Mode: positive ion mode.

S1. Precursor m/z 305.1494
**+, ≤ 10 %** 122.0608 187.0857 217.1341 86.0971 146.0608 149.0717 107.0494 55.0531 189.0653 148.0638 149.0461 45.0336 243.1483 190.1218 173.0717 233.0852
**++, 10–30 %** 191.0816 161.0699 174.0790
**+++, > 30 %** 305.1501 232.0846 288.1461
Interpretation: Formula candidates: C16H21N2O4+ (score 0.62, explains 78%). If right, neutral C16H20N2O4, [M+H]+. Under C16H21N2O4+: fragment formulas: 243.1483 C15H19N2O+, 217.1341 C13H17N2O+, 191.0816 C10H11N2O2+, 190.1218 C12H16NO+, 189.0653 C10H9N2O2+, 187.0857 C11H11N2O+, 161.0699 C9H9N2O+, 107.0494 C7H7O+, 86.0971 C5H12N+, 45.0336 C2H5O+. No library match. Elutes at 4.7 min.

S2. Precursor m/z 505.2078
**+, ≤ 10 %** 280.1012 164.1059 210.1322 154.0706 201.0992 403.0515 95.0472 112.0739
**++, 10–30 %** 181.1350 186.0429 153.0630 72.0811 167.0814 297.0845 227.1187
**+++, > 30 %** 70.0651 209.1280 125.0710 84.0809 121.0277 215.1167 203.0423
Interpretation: Low-mass fragments fit 125.0710 C6H9N2O+, 84.0809 C5H10N+, 72.0811 C4H10N+, 70.0651 C4H8N+. No confident formula. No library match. Elutes at 4.6 min.

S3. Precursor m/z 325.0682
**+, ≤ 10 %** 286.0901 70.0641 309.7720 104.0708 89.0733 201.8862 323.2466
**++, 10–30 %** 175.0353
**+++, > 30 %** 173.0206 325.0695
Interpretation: Low-mass fragments fit 104.0708 C4H10NO2+, 70.0641 C4H8N+. No confident formula. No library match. Elutes at 4.5 min.

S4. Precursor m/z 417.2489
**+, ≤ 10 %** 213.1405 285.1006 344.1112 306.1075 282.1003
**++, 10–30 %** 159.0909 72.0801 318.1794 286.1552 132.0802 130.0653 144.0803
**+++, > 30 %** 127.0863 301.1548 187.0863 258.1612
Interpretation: Likely formula C22H32N4O4 ([M+H]+, ion C22H33N4O4+). Elutes at 5.1 min.
Ranked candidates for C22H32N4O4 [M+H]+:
- 8% CC(C)CC(NC(=O)C(Cc1c[nH]c2ccccc12)NC(=O)C(N)C(C)C)C(=O)O
- 5% CCC(C)C(NC(=O)C(Cc1c[nH]c2ccccc12)NC(=O)C(N)C(C)C)C(=O)O
- 87% none of these
Assigned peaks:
- 72.0801 C4H10N+
- 127.0863 C6H11N2O+
- 130.0653 C9H8N+
- 132.0802 C9H10N+
- 144.0803 C10H10N+
- 159.0909 C10H11N2+
- 187.0863 C11H11N2O+
- 258.1612 C17H22O2+•
- 286.1552 C16H20N3O2+
- 301.1548 C17H21N2O3+
- 318.1794 C17H24N3O3+ loss of C5H9NO

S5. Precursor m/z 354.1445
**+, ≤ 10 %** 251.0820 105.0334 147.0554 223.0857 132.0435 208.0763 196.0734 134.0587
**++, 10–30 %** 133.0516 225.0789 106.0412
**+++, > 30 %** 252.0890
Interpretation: Best ion formula, uncertain: C19H20N3O4+. Elutes at 5.0 min.
Assigned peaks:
- 105.0334 C7H5O+
- 106.0412 C7H6O+•
- 133.0516 C8H7NO+•
- 147.0554 C8H7N2O+
- 223.0857 C14H11N2O+
- 225.0789 C14H11NO2+•
- 251.0820 C15H11N2O2+
- 252.0890 C15H12N2O2+•

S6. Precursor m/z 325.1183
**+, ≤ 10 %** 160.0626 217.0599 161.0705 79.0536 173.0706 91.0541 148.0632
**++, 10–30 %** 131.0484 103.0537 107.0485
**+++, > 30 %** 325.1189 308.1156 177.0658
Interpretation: Likely formula C18H16N2O4 ([M+H]+, ion C18H17N2O4+). Elutes at 4.9 min.
Assigned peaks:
- 79.0536 C6H7+
- 91.0541 C7H7+
- 103.0537 C8H7+
- 107.0485 C7H7O+
- 131.0484 C9H7O+
- 160.0626 C9H8N2O+•
- 161.0705 C9H9N2O+
- 173.0706 C10H9N2O+
- 177.0658 C9H9N2O2+
- 217.0599 C11H9N2O3+
- 308.1156 C18H16N2O3+•
- 325.1189 precursor

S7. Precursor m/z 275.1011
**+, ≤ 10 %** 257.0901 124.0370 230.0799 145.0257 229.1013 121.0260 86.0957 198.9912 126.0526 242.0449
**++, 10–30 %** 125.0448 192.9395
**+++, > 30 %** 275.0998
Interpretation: Neutral losses: H2O to 257.0901, CH3NO to 230.0799. Low-mass fragments fit 86.0957 C5H12N+. No confident formula. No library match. Elutes at 4.5 min.

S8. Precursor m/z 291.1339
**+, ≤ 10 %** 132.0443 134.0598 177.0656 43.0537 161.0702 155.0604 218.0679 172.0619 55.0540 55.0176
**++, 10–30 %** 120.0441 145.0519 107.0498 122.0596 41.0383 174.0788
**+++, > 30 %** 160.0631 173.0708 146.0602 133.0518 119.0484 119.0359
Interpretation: Best ion formula, uncertain: C15H19N2O4+. Elutes at 4.6 min.
Assigned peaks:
- 41.0383 C3H5+
- 43.0537 C3H7+
- 55.0176 C3H3O+
- 55.0540 C4H7+
- 107.0498 C7H7O+
- 119.0359 C7H5NO+•
- 119.0484 C8H7O+
- 120.0441 C7H6NO+
- 122.0596 C7H8NO+
- 132.0443 C8H6NO+
- 133.0518 C8H7NO+•
- 134.0598 C8H8NO+
- 145.0519 C9H7NO+•
- 146.0602 C9H8NO+
- 155.0604 C10H7N2+
- 160.0631 C9H8N2O+•
- 161.0702 C9H9N2O+
- 173.0708 C10H9N2O+
- 174.0788 C10H10N2O+•
- 177.0656 C9H9N2O2+

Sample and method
Organism or sample type: Aspergillus section Flavi
Mass spectrometer: Agilent Quadrupole Time-of-Flight LC/MS
Material: agar culture plugs
Medium: Czapek yeast agar (CYA)
Extract: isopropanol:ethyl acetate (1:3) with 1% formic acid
Time: 7 days
Dataset: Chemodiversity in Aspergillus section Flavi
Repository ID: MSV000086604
